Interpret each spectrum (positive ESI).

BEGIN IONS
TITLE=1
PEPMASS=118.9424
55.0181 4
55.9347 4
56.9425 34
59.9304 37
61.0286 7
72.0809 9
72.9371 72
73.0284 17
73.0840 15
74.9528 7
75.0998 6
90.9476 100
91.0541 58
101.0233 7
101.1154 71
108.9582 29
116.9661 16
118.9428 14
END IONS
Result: Reads as inorganic or metal-containing ion. Estimated probability 0.80. tR 2.5 min.

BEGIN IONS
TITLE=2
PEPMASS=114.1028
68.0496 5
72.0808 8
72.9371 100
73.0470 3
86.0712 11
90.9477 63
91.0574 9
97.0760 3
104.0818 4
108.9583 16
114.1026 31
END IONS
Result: Best ion formula, uncertain: C5H12N3+. Some main peaks are unassigned, so the spectrum may be mixed. tR 2.5 min.

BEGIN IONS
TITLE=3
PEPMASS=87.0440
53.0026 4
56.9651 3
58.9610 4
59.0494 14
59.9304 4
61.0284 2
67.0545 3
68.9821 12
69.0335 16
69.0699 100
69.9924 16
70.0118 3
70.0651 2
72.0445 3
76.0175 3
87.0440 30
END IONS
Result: Ion formula C4H7O2+; adduct and structure open. This scan alone may not settle the call. tR 2.4 min.

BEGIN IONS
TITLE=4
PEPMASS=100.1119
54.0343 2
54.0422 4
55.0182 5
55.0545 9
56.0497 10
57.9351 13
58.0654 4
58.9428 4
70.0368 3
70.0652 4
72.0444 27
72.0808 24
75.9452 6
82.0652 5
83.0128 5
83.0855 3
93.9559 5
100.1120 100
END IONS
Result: Likely formula C6H13N ([M+H]+, ion C6H14N+). tR 2.5 min.

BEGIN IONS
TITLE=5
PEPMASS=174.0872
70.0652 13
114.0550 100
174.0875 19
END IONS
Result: Tentatively 2-oxoarginine, N=C(N)NCCCC(=O)C(=O)O (C6H11N3O3, [M+H]+). Likely class: Carboxylic acids and derivatives. Estimated probability 0.69. tR 2.5 min.
Assigned peaks: 70.0652 C4H8N+ (loss of C2H4N2O3); 114.0550 C5H8NO2+ (loss of CH4N2O); 174.0875 C6H12N3O3+ (precursor)
Structure candidates for C6H11N3O3 [M+H]+, most likely first: 2-oxoarginine, N=C(N)NCCCC(=O)C(=O)O: 0.69; other: 0.31

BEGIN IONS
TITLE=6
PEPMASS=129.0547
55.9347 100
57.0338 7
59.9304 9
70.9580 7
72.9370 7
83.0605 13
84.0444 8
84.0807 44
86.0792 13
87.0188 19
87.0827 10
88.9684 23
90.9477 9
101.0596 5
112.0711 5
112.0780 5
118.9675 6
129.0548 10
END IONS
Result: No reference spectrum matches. No formula scored well. Fragments with one fitting formula: 101.0596 C5H9O2+, 84.0444 C4H6NO+, 83.0605 C4H7N2+, 57.0338 C3H5O+. tR 2.5 min.

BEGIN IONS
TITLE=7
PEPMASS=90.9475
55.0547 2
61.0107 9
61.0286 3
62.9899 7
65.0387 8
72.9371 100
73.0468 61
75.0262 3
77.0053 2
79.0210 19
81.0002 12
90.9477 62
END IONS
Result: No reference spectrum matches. No formula scored well. Mass differences fit H2O to 72.9371. tR 2.4 min.

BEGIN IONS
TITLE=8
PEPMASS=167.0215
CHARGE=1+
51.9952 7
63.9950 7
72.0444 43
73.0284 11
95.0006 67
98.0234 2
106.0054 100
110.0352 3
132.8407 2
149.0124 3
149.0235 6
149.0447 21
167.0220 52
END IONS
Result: Best ion formula, uncertain: C4H8ClN2O3+. Estimated probability 0.66. tR 2.5 min.
Assigned peaks: 63.9950 CH3ClN+ (loss of C3H5NO3); 72.0444 C3H6NO+ (loss of CH2ClNO2); 73.0284 C3H5O2+ (loss of CH3ClN2O); 106.0054 C3H5ClNO+ (loss of CH3NO2); 167.0220 C4H8ClN2O3+ (precursor)
Structure candidates for C4H7ClN2O3 [M+H]+, most likely first: O=C(O)CCNC(=O)NCl (in silico): 0.12; other: 0.88

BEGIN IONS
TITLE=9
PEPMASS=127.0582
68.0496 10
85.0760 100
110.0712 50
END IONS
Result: Best ion formula, uncertain: C6H8NO2+. What was isolated is the M+1 isotope of that ion. tR 2.5 min.

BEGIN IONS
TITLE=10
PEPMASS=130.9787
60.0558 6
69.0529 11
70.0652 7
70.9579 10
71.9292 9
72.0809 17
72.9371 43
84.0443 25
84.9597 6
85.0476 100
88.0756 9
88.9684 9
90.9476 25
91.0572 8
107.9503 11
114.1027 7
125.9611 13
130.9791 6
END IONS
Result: Reads as inorganic or metal-containing ion. Estimated probability 0.80. tR 2.4 min.

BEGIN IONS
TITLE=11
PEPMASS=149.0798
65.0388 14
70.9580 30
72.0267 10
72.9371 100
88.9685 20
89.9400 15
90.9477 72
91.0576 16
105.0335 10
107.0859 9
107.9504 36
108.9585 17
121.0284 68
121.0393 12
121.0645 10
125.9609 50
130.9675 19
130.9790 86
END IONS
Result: Ion formula C5H10N4Na+; adduct and structure open. This ion alone may not settle the call. tR 2.5 min.

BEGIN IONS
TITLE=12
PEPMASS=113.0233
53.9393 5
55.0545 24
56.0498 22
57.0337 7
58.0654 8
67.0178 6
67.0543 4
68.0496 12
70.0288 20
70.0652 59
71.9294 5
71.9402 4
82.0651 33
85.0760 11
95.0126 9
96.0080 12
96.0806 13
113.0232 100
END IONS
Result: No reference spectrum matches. No formula scored well. Mass differences fit H2O to 95.0126, CH2O2 to 67.0178. Fragments with one fitting formula: 95.0126 C5H3O2+, 67.0178 C4H3O+, 57.0337 C3H5O+. tR 2.4 min.

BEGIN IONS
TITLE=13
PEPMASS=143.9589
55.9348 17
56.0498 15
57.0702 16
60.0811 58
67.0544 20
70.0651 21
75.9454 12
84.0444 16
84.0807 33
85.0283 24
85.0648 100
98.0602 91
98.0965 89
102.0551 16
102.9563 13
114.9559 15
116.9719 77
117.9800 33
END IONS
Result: Reads as inorganic or metal-containing ion. This scan alone may not settle the call. Estimated probability 0.78. tR 2.5 min.

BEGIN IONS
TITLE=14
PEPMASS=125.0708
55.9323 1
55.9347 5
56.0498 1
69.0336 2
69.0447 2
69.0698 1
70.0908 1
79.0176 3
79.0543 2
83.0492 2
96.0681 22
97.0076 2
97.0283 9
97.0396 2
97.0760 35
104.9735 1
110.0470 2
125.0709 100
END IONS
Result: Likely formula C6H8N2O ([M+H]+, ion C6H9N2O+). Estimated probability 0.85. tR 2.4 min.
Assigned peaks: 69.0336 C4H5O+ (loss of C2H4N2); 69.0447 C3H5N2+ (loss of C3H4O); 69.0698 C5H9+ (loss of CN2O); 79.0176 C5H3O+ (loss of CH6N2); 83.0492 C5H7O+ (loss of CH2N2); 97.0396 C4H5N2O+ (loss of C2H4); 97.0760 C5H9N2+ (loss of CO); 125.0709 C6H9N2O+ (precursor)
Structure candidates for C6H8N2O [M+H]+, most likely first: 2-(3-methylimidazol-4-yl)acetaldehyde, Cn1cncc1CC=O: 0.07; Cn1cnc(CC=O)c1: 0.03; other: 0.90

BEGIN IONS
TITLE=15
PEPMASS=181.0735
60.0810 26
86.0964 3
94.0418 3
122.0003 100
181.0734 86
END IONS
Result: Likely 2-(chlorocarbamoyloxy)ethyl-trimethylazanium, C[N+](C)(C)CCOC(=O)NCl (C6H14ClN2O2, [M]+). Likely class: Organonitrogen compounds. Estimated probability 0.75. tR 2.4 min.
Assigned peaks: 60.0810 C3H10N+ protonated trimethylamine; 122.0003 C3H5ClNO2+ (loss of C3H9N); 181.0734 C6H14ClN2O2+ (precursor)
Structure candidates for C6H14ClN2O2 [M]+, most likely first: 2-(chlorocarbamoyloxy)ethyl-trimethylazanium, C[N+](C)(C)CCOC(=O)NCl: 0.75; other: 0.25

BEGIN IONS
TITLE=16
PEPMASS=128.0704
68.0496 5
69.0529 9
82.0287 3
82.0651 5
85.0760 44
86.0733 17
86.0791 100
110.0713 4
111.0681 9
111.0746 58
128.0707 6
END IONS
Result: Ion formula C6H10NO2+; adduct and structure open. This scan alone may not settle the call. Some main peaks are unassigned, so the spectrum may be mixed. tR 2.4 min.

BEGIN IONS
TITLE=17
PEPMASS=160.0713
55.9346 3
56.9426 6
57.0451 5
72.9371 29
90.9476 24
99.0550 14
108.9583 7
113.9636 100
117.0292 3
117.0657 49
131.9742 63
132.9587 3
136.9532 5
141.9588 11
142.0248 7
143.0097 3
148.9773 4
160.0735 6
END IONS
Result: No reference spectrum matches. No formula scored well. Mass differences fit HNCO to 117.0657. Fragments with one fitting formula: 117.0657 C4H9N2O2+, 99.0550 C4H7N2O+. tR 2.4 min.

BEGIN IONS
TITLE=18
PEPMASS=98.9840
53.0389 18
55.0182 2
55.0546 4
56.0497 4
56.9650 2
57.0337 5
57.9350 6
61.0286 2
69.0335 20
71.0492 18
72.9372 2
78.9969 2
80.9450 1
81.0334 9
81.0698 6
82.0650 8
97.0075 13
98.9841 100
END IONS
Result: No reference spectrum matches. No formula scored well. tR 2.4 min.

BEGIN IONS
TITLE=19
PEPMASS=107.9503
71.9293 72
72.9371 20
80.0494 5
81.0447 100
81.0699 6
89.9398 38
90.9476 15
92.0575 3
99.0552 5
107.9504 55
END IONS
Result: Reads as inorganic or metal-containing ion. Estimated probability 0.80. tR 2.4 min.

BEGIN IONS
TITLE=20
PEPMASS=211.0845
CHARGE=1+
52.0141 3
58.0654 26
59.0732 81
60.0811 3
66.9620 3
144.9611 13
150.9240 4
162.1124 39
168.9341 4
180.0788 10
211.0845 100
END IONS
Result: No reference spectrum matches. No formula scored well. Fragments with one fitting formula: 162.1124 C7H16NO3+, 58.0654 C3H8N+. tR 2.5 min.

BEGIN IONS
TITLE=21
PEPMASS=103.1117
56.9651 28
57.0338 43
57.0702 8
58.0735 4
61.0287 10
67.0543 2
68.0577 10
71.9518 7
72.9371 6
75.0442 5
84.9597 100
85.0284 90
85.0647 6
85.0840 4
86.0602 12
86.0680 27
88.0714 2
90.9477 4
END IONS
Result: Likely formula C6H14O ([M+H]+, ion C6H15O+). Some main peaks are unassigned, so the spectrum may be mixed. tR 2.6 min.

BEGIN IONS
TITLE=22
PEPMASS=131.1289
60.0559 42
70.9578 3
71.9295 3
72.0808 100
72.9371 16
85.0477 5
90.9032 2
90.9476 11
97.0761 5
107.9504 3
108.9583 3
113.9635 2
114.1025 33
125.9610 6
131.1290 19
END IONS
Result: Tentatively Agmatine, N=C(N)NCCCCN (C5H14N4, [M+H]+). This scan alone may not settle the call. Estimated probability 0.60. tR 2.4 min.
Assigned peaks: 72.0808 C4H10N+ (loss of CH5N3); 114.1025 C5H12N3+ (loss of NH3); 131.1290 C5H15N4+ (precursor)
Structure candidates for C5H14N4 [M+H]+, most likely first: Agmatine, N=C(N)NCCCCN: 0.60; other: 0.40

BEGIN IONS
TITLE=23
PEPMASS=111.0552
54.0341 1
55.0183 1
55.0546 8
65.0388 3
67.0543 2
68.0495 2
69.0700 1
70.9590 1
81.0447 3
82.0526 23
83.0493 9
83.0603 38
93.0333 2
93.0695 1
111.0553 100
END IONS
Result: Likely Imidazole-4-acetaldehyde, O=CCc1c[nH]cn1 (C5H6N2O, [M+H]+). Likely class: Azoles. Estimated probability 0.72. tR 2.6 min.
Assigned peaks: 55.0546 C4H7+ (loss of CN2O); 68.0495 C4H6N+ (loss of HNCO); 81.0447 C4H5N2+ (loss of CH2O); 83.0603 C4H7N2+ (loss of CO); 111.0553 C5H7N2O+ (precursor)
Structure candidates for C5H6N2O [M+H]+, most likely first: Imidazole-4-acetaldehyde, O=CCc1c[nH]cn1: 0.72; other: 0.28

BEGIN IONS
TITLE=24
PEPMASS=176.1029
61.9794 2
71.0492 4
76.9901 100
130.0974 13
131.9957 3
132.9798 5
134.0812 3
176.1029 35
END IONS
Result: Ion formula C6H14N3O3+; adduct and structure open. Some main peaks are unassigned, so the spectrum may be mixed. tR 2.5 min.

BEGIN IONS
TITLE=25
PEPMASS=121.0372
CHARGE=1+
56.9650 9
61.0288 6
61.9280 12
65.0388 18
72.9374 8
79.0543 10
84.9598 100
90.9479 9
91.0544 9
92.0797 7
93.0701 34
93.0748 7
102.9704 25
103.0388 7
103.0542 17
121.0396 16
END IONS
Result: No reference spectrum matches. No formula scored well. Fragments with one fitting formula: 61.0288 C2H5O2+. tR 2.5 min.

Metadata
Sample origin: Homo sapiens
Preparation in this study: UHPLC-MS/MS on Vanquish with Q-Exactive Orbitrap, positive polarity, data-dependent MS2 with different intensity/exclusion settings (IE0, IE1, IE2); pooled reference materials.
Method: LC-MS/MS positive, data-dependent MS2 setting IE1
Material: serum (reference material SRM 971)
Project: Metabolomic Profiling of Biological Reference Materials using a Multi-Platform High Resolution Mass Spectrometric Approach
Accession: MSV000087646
